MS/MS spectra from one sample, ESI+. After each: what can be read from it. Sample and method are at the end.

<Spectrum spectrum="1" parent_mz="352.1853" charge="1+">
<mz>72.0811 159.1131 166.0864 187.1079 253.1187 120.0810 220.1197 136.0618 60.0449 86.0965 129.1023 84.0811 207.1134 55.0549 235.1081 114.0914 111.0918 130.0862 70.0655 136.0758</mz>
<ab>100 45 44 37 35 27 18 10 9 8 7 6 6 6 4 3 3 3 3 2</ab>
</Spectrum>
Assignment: Likely Val-Ser-Phe, CC(C)C(N)C(=O)NC(CO)C(=O)NC(Cc1ccccc1)C(=O)O or a close isomer (C17H25N3O5, [M+H]+). Class: Polypeptides. (p = 0.73). RT 3.5 min.
Peaks:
55.0549 C4H7+
60.0449 C2H6NO+
72.0811 C4H10N+
84.0811 C5H10N+
86.0965 C5H12N+
120.0810 C8H10N+
129.1023 C6H13N2O+
159.1131 C7H15N2O2+
166.0864 C9H12NO2+
187.1079 C8H15N2O3+
207.1134 C11H15N2O2+
220.1197 C9H18NO5+
235.1081 C12H15N2O3+
253.1187 C12H17N2O4+
Candidates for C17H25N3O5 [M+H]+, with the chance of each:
Val-Ser-Phe, CC(C)C(N)C(=O)NC(CO)C(=O)NC(Cc1ccccc1)C(=O)O, p=0.73
none of these, p=0.27

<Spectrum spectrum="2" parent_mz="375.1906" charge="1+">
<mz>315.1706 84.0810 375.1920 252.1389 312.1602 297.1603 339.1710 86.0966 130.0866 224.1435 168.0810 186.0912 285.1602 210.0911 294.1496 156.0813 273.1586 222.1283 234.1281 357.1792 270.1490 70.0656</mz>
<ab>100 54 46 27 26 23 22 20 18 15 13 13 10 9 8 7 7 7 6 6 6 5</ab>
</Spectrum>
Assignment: C20H27N2O5+; most likely C20H26N2O5 as [M+H]+. No structure assigned. (p = 0.89). RT 4.5 min.
Peaks:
70.0656 C4H8N+
84.0810 C5H10N+
86.0966 C5H12N+
130.0866 C6H12NO2+
156.0813 C11H10N+
168.0810 C12H10N+
186.0912 C12H12NO+
210.0911 C14H12NO+
222.1283 C16H16N+
224.1435 C16H18N+
234.1281 C17H16N+
252.1389 C17H18NO+
270.1490 C17H20NO2+
273.1586 C16H21N2O2+
285.1602 C17H21N2O2+
294.1496 C19H20NO2+
297.1603 C18H21N2O2+
312.1602 C19H22NO3+
315.1706 C18H23N2O3+
339.1710 C20H23N2O3+
357.1792 C20H25N2O4+
375.1920 C20H27N2O5+ (precursor)

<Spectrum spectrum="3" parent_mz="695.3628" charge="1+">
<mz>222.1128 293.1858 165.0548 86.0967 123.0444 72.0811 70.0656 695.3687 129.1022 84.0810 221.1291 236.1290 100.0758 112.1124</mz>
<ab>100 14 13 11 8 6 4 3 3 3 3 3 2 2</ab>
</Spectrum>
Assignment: Tentatively NCCCN(CCCCN(CCCNC(=O)CCc1ccc(O)c(O)c1)C(=O)CCc1ccc(O)c(O)c1)C(=O)CCc1ccc(O)c(O)c1 or a related isomer (C37H50N4O9, [M+H]+). (p = 0.52). RT 4.8 min.
Peaks:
70.0656 C4H8N+
72.0811 C4H10N+
86.0967 C5H12N+
123.0444 C7H7O2+
165.0548 C9H9O3+
222.1128 C12H16NO3+
293.1858 C16H25N2O3+
695.3687 C37H51N4O9+ (precursor)
Candidates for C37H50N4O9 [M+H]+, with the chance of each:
NCCCN(CCCCN(CCCNC(=O)CCc1ccc(O)c(O)c1)C(=O)CCc1ccc(O)c(O)c1)C(=O)CCc1ccc(O)c(O)c1, p=0.21
O=C(CCc1ccc(O)c(O)c1)NCCCNCCCCN(CCCNC(=O)CCc1ccc(O)c(O)c1)C(=O)CCc1ccc(O)c(O)c1 (in silico), p=0.12
NCCCNCCCCNCCC(C(=O)CCc1ccc(O)c(O)c1)N(C(=O)CCc1ccc(O)c(O)c1)C(=O)CCc1ccc(O)c(O)c1, p=0.04
none of these, p=0.63

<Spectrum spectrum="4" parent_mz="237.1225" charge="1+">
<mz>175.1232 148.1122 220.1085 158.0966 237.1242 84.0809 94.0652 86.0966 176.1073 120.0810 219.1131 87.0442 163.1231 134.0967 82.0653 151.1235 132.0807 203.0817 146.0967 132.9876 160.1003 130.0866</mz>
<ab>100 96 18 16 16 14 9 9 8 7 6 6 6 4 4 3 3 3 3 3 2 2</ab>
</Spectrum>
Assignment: Composition C12H17N2O3+; not identified further. (p = 1.00). RT 1.5 min.
Peaks:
82.0653 C5H8N+
84.0809 C5H10N+
86.0966 C5H12N+
87.0442 C4H7O2+
94.0652 C6H8N+
120.0810 C8H10N+
134.0967 C9H12N+
148.1122 C10H14N+
158.0966 C11H12N+
163.1231 C10H15N2+
175.1232 C11H15N2+
176.1073 C11H14NO+
219.1131 C12H15N2O2+
237.1242 C12H17N2O3+ (precursor)
Candidates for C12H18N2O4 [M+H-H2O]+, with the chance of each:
pyrraline, NC(CCCCn1c(C=O)ccc1CO)C(=O)O, p=0.25
none of these, p=0.75

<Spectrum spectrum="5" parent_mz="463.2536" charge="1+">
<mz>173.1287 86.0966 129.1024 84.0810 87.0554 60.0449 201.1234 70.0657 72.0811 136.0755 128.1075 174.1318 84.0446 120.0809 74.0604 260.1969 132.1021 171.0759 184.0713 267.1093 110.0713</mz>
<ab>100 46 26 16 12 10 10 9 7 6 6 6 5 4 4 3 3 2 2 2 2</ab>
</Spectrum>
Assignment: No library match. No formula scored well. By mass alone: 87.0554 C3H7N2O+, 86.0966 C5H12N+, 84.0810 C5H10N+, 84.0446 C4H6NO+, 72.0811 C4H10N+, 70.0657 C4H8N+, 60.0449 C2H6NO+. Possible markers: 84.0810 (lysine or pipecolate immonium). RT 4.2 min.

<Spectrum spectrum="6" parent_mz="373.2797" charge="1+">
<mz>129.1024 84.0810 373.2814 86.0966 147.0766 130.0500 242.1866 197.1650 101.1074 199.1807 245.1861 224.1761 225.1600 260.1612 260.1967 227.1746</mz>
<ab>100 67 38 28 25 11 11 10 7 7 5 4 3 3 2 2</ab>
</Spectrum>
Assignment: Tentatively Leu-Lys-Leu, CC(C)CC(N)C(=O)NC(CCCCN)C(=O)NC(CC(C)C)C(=O)O or a related isomer (C18H36N4O4, [M+H]+). (p = 0.52). RT 1.4 min.
Peaks:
84.0810 C5H10N+
86.0966 C5H12N+
101.1074 C5H13N2+
129.1024 C6H13N2O+
130.0500 C5H8NO3+
147.0766 C5H11N2O3+
197.1650 C11H21N2O+
199.1807 C11H23N2O+
224.1761 C12H22N3O+
242.1866 C12H24N3O2+
245.1861 C12H25N2O3+
373.2814 C18H37N4O4+ (precursor)

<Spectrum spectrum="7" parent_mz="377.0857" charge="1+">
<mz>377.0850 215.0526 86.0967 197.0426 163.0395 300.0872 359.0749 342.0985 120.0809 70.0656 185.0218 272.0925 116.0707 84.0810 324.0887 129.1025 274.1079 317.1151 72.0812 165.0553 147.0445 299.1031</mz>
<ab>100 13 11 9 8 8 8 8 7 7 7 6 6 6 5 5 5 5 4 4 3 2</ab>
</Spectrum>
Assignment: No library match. Candidate ion formulas, none certain: C17H14N4NaO5+ 0.11. Neutral losses: H2O to 359.0749. By mass alone: 120.0809 C8H10N+, 116.0707 C5H10NO2+, 86.0967 C5H12N+, 84.0810 C5H10N+, 72.0812 C4H10N+, 70.0656 C4H8N+. Possible markers: 120.0809 (phenylalanine immonium), 86.0967 (leucine or isoleucine immonium), 84.0810 (lysine or pipecolate immonium). RT 3.9 min.

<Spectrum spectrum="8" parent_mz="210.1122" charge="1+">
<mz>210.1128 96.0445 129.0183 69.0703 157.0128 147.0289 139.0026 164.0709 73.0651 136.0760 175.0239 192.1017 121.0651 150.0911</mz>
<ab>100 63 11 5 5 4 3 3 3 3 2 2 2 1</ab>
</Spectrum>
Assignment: Best ion formula, uncertain: C11H16NO3+. (p = 0.58). RT 2.2 min.
Peaks:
69.0703 C5H9+
73.0651 C4H9O+
96.0445 C5H6NO+
136.0760 C8H10NO+
164.0709 C9H10NO2+
210.1128 C11H16NO3+ (precursor)
Candidates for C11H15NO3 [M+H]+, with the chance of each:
6-(4-oxo-1-pyridinyl)hexanoic acid, O=C(O)CCCCCn1ccc(=O)cc1, p=0.11
6-pyridin-3-yloxyhexanoic acid, O=C(O)CCCCCOc1cccnc1, p=0.05
none of these, p=0.84

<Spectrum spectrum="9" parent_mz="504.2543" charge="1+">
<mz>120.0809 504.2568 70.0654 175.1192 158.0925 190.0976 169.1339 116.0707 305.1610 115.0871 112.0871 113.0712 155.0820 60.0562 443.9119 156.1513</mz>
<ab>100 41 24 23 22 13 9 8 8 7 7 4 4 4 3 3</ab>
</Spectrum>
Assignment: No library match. No formula scored well. By mass alone: 120.0809 C8H10N+, 116.0707 C5H10NO2+, 115.0871 C5H11N2O+, 70.0654 C4H8N+. Possible markers: 120.0809 (phenylalanine immonium), 70.0654 (proline immonium). RT 2.8 min.

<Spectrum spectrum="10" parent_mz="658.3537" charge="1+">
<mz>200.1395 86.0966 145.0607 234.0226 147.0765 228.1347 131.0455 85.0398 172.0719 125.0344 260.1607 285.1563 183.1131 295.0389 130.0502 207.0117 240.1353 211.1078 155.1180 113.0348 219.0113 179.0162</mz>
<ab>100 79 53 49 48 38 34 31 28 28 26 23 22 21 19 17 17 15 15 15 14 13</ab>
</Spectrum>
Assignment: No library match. No formula scored well. By mass alone: 145.0607 C5H9N2O3+, 130.0502 C5H8NO3+, 125.0344 C5H5N2O2+, 86.0966 C5H12N+, 85.0398 C3H5N2O+. Possible markers: 86.0966 (leucine or isoleucine immonium). RT 3.4 min.

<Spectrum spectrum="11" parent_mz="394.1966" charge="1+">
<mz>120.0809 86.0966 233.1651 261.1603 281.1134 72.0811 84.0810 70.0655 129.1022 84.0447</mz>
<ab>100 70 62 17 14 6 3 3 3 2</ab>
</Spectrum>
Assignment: Tentatively Leu-Phe-Asp, CC(C)CC(N)C(=O)NC(Cc1ccccc1)C(=O)NC(CC(=O)O)C(=O)O or a related isomer (C19H27N3O6, [M+H]+). Class: Carboxylic acids and derivatives. (p = 0.53). RT 3.5 min.
Peaks:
72.0811 C4H10N+
86.0966 C5H12N+
120.0809 C8H10N+
233.1651 C14H21N2O+
261.1603 C15H21N2O2+
281.1134 C13H17N2O5+
Candidates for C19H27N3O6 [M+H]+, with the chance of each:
Ile-Phe-Asp, CCC(C)C(N)C(=O)NC(Cc1ccccc1)C(=O)NC(CC(=O)O)C(=O)O, p=0.30
Leu-Phe-Asp, CC(C)CC(N)C(=O)NC(Cc1ccccc1)C(=O)NC(CC(=O)O)C(=O)O, p=0.09
none of these, p=0.61

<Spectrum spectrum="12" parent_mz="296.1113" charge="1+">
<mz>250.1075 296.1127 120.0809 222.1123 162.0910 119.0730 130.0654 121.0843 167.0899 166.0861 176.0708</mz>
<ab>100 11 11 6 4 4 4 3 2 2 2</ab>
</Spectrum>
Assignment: C14H18NO6+; most likely C14H17NO6 as [M+H]+. No structure assigned. (p = 0.86). RT 2.3 min.
Peaks:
120.0809 C8H10N+
162.0910 C10H12NO+
222.1123 C12H16NO3+
250.1075 C13H16NO4+
296.1127 C14H18NO6+ (precursor)
Candidates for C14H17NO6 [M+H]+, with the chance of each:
2-[[(1R)-1-carboxy-2-phenylethyl]amino]pentanedioic acid, O=C(O)CCC(NC(Cc1ccccc1)C(=O)O)C(=O)O, p=0.11
none of these, p=0.89

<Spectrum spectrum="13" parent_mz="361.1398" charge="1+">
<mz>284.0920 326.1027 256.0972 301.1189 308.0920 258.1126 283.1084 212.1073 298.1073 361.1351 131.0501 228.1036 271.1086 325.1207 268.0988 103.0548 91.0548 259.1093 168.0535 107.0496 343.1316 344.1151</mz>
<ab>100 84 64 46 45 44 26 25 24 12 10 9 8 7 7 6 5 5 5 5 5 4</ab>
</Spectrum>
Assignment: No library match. Candidate ion formulas, none certain: C18H21N2O6+ 0.80. If right, neutral C18H20N2O6, [M+H]+. Assuming C18H21N2O6+: peaks explained: 344.1151 C18H18NO6+, 343.1316 C18H19N2O5+, 326.1027 C18H16NO5+, 325.1207 C18H17N2O4+, 308.0920 C18H14NO4+, 301.1189 C16H17N2O4+, 298.1073 C17H16NO4+, 284.0920 C16H14NO4+, 283.1084 C16H15N2O3+, 271.1086 C15H15N2O3+, 268.0988 C16H14NO3+, 259.1093 C14H15N2O3+, 258.1126 C15H16NO3+, 256.0972 C15H14NO3+, 228.1036 C14H14NO2+, 212.1073 C14H14NO+, 131.0501 C9H7O+, 107.0496 C7H7O+, 103.0548 C8H7+, 91.0548 C7H7+. Neutral losses: H2O + NH3 to 326.1027, C2H4O2 to 301.1189. RT 5.3 min.

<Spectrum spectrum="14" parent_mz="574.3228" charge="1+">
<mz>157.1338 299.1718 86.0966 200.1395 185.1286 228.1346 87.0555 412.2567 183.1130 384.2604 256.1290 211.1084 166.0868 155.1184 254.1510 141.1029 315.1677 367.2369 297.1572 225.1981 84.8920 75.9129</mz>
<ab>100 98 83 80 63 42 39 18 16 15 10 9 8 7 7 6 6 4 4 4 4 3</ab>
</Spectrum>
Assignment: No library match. No formula scored well. By mass alone: 141.1029 C7H13N2O+, 87.0555 C3H7N2O+, 86.0966 C5H12N+. Possible markers: 86.0966 (leucine or isoleucine immonium). RT 3.3 min.

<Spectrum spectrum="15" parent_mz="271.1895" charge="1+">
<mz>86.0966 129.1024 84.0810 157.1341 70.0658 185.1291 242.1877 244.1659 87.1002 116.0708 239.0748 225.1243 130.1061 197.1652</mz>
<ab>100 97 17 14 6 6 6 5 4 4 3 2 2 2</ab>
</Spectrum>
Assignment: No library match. No formula scored well. By mass alone: 86.0966 C5H12N+, 84.0810 C5H10N+, 70.0658 C4H8N+. Possible markers: 86.0966 (leucine or isoleucine immonium), 84.0810 (lysine or pipecolate immonium). RT 3.3 min.

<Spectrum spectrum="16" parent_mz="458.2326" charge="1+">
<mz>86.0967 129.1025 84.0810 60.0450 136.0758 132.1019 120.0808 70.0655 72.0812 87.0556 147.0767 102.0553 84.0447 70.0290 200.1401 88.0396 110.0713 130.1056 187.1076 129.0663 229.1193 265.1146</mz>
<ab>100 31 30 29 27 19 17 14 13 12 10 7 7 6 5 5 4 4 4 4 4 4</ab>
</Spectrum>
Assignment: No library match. No formula scored well. By mass alone: 120.0808 C8H10N+, 102.0553 C4H8NO2+, 87.0556 C3H7N2O+, 86.0967 C5H12N+, 84.0810 C5H10N+, 84.0447 C4H6NO+, 72.0812 C4H10N+, 70.0655 C4H8N+, 70.0290 C3H4NO+, 60.0450 C2H6NO+. Possible markers: 120.0808 (phenylalanine immonium), 86.0967 (leucine or isoleucine immonium), 84.0810 (lysine or pipecolate immonium). RT 4.4 min.

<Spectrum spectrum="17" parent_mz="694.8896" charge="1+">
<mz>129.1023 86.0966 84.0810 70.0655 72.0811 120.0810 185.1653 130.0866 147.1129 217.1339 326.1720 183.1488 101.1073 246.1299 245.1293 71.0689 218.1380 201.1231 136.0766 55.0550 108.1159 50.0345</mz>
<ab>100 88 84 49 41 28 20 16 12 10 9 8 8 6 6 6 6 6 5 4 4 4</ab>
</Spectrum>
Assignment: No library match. No formula scored well. By mass alone: 147.1129 C6H15N2O2+, 136.0766 C8H10NO+, 120.0810 C8H10N+, 101.1073 C5H13N2+, 86.0966 C5H12N+, 84.0810 C5H10N+, 72.0811 C4H10N+, 70.0655 C4H8N+. Possible markers: 120.0810 (phenylalanine immonium), 86.0966 (leucine or isoleucine immonium), 84.0810 (lysine or pipecolate immonium). RT 5.0 min.

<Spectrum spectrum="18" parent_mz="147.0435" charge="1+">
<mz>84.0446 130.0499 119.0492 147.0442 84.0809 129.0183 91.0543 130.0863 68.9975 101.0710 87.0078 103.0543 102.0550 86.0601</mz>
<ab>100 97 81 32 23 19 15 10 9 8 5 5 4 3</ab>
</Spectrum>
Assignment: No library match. No formula scored well. Neutral losses: CO to 119.0492. By mass alone: 91.0543 C7H7+, 84.0809 C5H10N+, 84.0446 C4H6NO+. Possible markers: 84.0809 (lysine or pipecolate immonium), 84.0446 (glutamate or glutamine fragment). RT 0.9 min.

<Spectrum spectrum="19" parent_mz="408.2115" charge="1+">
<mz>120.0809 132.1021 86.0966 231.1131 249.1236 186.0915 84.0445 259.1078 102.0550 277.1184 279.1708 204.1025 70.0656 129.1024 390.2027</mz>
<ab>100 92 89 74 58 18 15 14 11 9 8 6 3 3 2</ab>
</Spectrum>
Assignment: Tentatively Glu-Phe-Ile, CCC(C)C(NC(=O)C(Cc1ccccc1)NC(=O)C(N)CCC(=O)O)C(=O)O or a related isomer (C20H29N3O6, [M+H]+). (p = 0.52). RT 4.5 min.
Peaks:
84.0445 C4H6NO+
86.0966 C5H12N+
102.0550 C4H8NO2+
120.0809 C8H10N+
132.1021 C6H14NO2+
186.0915 C12H12NO+
204.1025 C12H14NO2+
231.1131 C13H15N2O2+
249.1236 C13H17N2O3+
259.1078 C14H15N2O3+
277.1184 C14H17N2O4+
279.1708 C15H23N2O3+
Candidates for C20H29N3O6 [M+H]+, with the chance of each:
Glu-Phe-Ile, CCC(C)C(NC(=O)C(Cc1ccccc1)NC(=O)C(N)CCC(=O)O)C(=O)O, p=0.08
Glu-Phe-Leu, CC(C)CC(NC(=O)C(Cc1ccccc1)NC(=O)C(N)CCC(=O)O)C(=O)O, p=0.07
none of these, p=0.85

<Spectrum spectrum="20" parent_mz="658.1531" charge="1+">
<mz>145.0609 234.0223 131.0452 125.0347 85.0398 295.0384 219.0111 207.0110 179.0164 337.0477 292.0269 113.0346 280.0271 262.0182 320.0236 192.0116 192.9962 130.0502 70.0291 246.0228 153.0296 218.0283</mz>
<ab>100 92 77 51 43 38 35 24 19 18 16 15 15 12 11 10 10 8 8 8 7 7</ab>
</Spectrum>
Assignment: Best ion formula, uncertain: C26H32N3O15S+. (p = 0.59). RT 3.5 min.
Peaks:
70.0291 C3H4NO+
85.0398 C3H5N2O+
113.0346 C4H5N2O2+
125.0347 C5H5N2O2+
130.0502 C5H8NO3+
131.0452 C4H7N2O3+
145.0609 C5H9N2O3+
153.0296 C6H5N2O3+
179.0164 C9H7O2S+
192.0116 C9H6NO2S+
192.9962 C9H5O3S+
246.0228 C12H8NO3S+

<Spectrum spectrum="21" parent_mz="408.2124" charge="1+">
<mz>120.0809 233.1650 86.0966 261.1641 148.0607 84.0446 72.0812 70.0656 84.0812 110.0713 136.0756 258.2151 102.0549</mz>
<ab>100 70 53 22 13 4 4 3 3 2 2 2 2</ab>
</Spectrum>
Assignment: C20H30N3O6+; most likely C20H29N3O6 as [M+H]+. No structure assigned. Class: Polypeptides. (p = 0.99). RT 3.4 min.
Peaks:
72.0812 C4H10N+
84.0446 C4H6NO+
86.0966 C5H12N+
120.0809 C8H10N+
148.0607 C5H10NO4+
233.1650 C14H21N2O+
Candidates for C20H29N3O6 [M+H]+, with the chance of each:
Leu-Phe-Glu, CC(C)CC(N)C(=O)NC(Cc1ccccc1)C(=O)NC(CCC(=O)O)C(=O)O, p=0.28
Ile-Phe-Glu, CCC(C)C(N)C(=O)NC(Cc1ccccc1)C(=O)NC(CCC(=O)O)C(=O)O, p=0.17
none of these, p=0.55

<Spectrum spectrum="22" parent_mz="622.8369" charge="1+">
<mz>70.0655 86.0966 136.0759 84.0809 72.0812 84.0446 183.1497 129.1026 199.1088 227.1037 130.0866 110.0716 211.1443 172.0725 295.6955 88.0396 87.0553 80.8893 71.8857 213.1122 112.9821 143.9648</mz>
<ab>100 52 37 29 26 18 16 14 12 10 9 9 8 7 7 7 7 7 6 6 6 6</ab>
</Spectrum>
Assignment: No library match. No formula scored well. By mass alone: 88.0396 C3H6NO2+, 87.0553 C3H7N2O+, 86.0966 C5H12N+, 84.0809 C5H10N+, 84.0446 C4H6NO+, 72.0812 C4H10N+, 70.0655 C4H8N+. Possible markers: 86.0966 (leucine or isoleucine immonium), 84.0809 (lysine or pipecolate immonium), 84.0446 (glutamate or glutamine fragment). RT 5.6 min.

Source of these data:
Mass spectrometer: Q Exactive
This injection: extract: methanol-water 1:1; material: Fries; method: reverse phase C18, positive ESI, Q Exactive
Dataset: Burger ingredients common human diet
Tags: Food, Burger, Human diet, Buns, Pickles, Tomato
